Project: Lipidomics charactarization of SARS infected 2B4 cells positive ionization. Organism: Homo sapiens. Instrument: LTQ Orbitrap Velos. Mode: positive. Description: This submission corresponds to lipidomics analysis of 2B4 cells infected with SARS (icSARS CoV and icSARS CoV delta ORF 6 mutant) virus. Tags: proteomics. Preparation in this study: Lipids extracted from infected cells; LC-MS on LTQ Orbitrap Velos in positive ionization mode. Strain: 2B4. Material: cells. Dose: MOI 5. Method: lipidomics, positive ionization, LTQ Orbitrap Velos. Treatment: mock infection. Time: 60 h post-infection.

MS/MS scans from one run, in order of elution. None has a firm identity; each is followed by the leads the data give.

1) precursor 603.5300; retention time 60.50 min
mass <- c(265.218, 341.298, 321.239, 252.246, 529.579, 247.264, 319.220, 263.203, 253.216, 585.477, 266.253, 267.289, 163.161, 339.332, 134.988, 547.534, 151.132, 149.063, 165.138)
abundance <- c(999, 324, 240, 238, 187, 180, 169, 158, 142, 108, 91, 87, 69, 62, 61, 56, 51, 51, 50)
Tentative composition C39H71O4+. This scan alone may not settle the call. Estimated probability 0.78.
Annotated peaks: 253.216 C16H29O2+; 263.203 C17H27O2+; 265.218 C17H29O2+; 321.239 C20H33O3+

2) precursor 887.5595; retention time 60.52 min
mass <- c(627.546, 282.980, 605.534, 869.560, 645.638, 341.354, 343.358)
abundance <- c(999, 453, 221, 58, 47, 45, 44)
A weak lead: PI 38:4, C47H83O13P, [M+H]+. This scan alone may not settle the call. Estimated probability 0.64.
Annotated peaks: 343.358 C22H47O2+; 869.560 C47H82O12P+

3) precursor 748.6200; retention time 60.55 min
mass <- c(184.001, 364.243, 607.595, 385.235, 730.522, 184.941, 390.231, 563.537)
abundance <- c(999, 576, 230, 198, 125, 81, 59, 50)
Formula candidates: C42H87NO7P+ 0.50; C49H82NO4+ 0.17.

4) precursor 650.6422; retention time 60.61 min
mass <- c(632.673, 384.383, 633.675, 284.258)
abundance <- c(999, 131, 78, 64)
Tentative composition C42H84NO3+.

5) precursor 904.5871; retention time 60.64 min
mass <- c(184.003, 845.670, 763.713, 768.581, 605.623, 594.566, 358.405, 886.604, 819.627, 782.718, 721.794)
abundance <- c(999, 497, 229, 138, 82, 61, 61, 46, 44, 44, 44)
Tentative composition C47H87NO13P+. Estimated probability 0.58.
Annotated peaks: 605.623 C41H81O2+

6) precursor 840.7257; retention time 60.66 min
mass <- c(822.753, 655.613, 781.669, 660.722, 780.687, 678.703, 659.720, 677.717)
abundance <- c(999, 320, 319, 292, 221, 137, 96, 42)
Tentative composition C50H98NO8+.

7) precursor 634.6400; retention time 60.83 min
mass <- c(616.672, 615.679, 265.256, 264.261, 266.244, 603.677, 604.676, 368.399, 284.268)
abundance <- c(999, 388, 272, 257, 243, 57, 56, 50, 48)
Likely inorganic or metal-containing ion. This scan alone may not settle the call. Estimated probability 0.78.

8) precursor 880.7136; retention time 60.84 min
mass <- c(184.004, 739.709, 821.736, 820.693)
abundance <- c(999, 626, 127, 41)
Tentative composition C52H99NO7P+.
Annotated peaks: 820.693 C50H95NO5P+

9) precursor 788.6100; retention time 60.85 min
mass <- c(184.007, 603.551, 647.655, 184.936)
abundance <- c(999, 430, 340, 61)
Tentative composition C44H87NO8P+. This scan alone may not settle the call. Estimated probability 0.67.

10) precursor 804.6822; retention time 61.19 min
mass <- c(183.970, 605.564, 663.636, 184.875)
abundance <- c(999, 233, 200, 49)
Tentative composition C46H95NO7P+. This scan alone may not settle the call. Much of the strong signal is not assigned to this ion.

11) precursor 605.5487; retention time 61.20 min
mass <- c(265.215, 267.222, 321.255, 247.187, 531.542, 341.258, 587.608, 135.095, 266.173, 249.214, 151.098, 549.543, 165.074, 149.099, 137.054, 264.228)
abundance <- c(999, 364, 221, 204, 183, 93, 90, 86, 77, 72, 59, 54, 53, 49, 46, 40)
Tentative composition C39H73O4+.
Annotated peaks: 151.098 C6H15O4+; 247.187 C13H27O4+; 265.215 C17H29O2+; 321.255 C24H33+

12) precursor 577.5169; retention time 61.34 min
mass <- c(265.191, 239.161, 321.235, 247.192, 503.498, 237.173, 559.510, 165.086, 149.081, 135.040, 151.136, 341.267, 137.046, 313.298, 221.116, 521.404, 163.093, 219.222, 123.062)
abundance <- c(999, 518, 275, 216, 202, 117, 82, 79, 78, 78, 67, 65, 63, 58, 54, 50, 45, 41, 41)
C37H69O4+; most likely C37H70O5 as [M+H-H2O]+. No structure assigned. Likely class: Glycerolipids. This scan alone may not settle the call. Estimated probability 0.88.
Annotated peaks: 149.081 C6H13O4+; 221.116 C13H17O3+; 239.161 C14H23O3+; 247.192 C13H27O4+; 265.191 C20H25+; 341.267 C20H37O4+; 559.510 C37H67O3+

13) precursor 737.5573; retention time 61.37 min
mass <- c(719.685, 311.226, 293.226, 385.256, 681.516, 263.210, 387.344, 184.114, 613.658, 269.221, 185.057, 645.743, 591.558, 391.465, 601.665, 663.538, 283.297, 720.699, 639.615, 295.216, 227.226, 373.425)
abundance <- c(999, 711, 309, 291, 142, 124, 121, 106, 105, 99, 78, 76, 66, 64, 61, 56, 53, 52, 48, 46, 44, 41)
Tentative composition C42H78N2O6P+. This scan alone may not settle the call.

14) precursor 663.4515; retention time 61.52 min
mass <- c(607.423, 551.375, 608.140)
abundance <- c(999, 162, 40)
[M+H]+ of C42H63O4P, probably Tris(2,4-di-tert-butylphenyl)phosphate, CC(C)(C)c1ccc(OP(=O)(Oc2ccc(C(C)(C)C)cc2C(C)(C)C)Oc2ccc(C(C)(C)C)cc2C(C)(C)C)c(C(C)(C)C)c1. This scan alone may not settle the call. Estimated probability 0.74.
Annotated peaks: 607.423 C39H60O3P+
Possible structures for C42H63O4P [M+H]+ (probability): Tris(2,4-di-tert-butylphenyl)phosphate, CC(C)(C)c1ccc(OP(=O)(Oc2ccc(C(C)(C)C)cc2C(C)(C)C)Oc2ccc(C(C)(C)C)cc2C(C)(C)C)c(C(C)(C)C)c1 (0.74); tris(3,5-ditert-butylphenyl) phosphate, CC(C)(C)c1cc(OP(=O)(Oc2cc(C(C)(C)C)cc(C(C)(C)C)c2)Oc2cc(C(C)(C)C)cc(C(C)(C)C)c2)cc(C(C)(C)C)c1 (0.04); not listed (0.22)

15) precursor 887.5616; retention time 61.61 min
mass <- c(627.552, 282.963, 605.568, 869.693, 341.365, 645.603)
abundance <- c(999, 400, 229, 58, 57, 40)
C47H84O13P+; most likely C47H83O13P as [M+H]+. No structure assigned. This scan alone may not settle the call. Estimated probability 0.75.
